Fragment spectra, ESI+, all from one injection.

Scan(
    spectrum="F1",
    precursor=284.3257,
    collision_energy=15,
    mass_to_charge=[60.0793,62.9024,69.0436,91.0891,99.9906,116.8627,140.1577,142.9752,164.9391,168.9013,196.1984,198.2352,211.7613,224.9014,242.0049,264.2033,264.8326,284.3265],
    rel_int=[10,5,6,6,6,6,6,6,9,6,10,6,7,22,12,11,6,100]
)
No confident formula. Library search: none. Elutes at 22.8 min.

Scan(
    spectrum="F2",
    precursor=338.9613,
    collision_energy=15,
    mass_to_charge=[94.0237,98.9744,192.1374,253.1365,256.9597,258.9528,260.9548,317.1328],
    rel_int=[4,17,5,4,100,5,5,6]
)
Reads as inorganic or metal-containing ion. This scan alone may not settle the call. (p = 0.78). Elutes at 20.8 min.

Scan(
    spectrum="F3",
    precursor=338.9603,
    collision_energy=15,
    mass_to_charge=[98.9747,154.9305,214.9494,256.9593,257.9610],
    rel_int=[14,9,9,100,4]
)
Reads as inorganic or metal-containing ion. (p = 0.80). Elutes at 20.6 min.

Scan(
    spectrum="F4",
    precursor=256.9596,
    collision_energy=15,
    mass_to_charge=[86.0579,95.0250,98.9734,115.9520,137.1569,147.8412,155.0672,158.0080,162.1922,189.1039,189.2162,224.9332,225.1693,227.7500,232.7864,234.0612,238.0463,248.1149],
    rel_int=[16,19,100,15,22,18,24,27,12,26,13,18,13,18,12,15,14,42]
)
Neutral losses: CH4O to 224.9332. No confident formula. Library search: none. Elutes at 21.1 min.

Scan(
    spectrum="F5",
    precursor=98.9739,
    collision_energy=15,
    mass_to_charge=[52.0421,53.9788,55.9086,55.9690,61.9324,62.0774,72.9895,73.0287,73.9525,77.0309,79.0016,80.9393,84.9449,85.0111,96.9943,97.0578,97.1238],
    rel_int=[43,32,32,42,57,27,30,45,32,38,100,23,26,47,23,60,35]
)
Neutral losses: HNCO to 55.9690. No confident formula. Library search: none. Elutes at 23.1 min.

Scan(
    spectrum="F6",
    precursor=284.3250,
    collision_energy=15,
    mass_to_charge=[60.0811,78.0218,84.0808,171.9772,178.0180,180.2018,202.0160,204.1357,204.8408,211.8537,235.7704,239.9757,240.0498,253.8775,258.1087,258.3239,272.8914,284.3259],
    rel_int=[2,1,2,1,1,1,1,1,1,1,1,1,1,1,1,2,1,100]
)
No confident formula. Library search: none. Elutes at 24.3 min.

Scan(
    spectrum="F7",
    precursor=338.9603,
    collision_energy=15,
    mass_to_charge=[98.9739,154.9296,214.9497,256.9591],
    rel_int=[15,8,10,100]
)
Reads as inorganic or metal-containing ion. (p = 0.80). Elutes at 20.6 min.

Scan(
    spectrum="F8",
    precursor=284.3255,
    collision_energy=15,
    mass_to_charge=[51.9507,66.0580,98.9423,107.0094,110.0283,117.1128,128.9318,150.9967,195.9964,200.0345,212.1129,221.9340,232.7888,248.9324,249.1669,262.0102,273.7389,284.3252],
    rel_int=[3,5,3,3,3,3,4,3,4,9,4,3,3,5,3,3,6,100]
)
No confident formula. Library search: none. Elutes at 21.6 min.

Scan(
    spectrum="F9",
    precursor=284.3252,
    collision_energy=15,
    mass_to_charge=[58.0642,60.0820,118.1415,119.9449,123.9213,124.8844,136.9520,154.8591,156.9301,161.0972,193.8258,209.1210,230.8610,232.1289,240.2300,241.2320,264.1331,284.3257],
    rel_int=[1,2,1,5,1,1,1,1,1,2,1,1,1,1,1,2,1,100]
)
No confident formula. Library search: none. Elutes at 24.1 min.

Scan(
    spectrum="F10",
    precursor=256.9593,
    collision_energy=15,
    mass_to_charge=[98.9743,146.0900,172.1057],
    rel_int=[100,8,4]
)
Tentative formulas, best first: C5H7O8P2+ (54% of fragment height). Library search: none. Elutes at 20.6 min.

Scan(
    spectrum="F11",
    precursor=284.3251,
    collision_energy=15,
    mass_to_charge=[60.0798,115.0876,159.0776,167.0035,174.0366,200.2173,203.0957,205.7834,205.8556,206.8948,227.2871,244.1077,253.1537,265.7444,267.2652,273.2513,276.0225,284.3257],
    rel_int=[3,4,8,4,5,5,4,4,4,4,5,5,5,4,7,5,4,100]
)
No confident formula. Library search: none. Elutes at 22.1 min.

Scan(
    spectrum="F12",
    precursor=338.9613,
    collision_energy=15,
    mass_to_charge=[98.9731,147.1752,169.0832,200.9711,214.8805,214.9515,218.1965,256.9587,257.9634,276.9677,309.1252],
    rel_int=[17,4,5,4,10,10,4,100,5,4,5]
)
Reads as inorganic or metal-containing ion. (p = 0.80). Elutes at 20.8 min.

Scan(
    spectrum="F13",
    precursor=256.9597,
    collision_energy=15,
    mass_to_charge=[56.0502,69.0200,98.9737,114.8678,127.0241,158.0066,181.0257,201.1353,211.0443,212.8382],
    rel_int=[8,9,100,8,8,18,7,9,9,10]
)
Tentative formulas, best first: C5H7O8P2+ (45% of fragment height). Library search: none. Elutes at 21.4 min.

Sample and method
MS platform: Waters SYNAPT G2-S
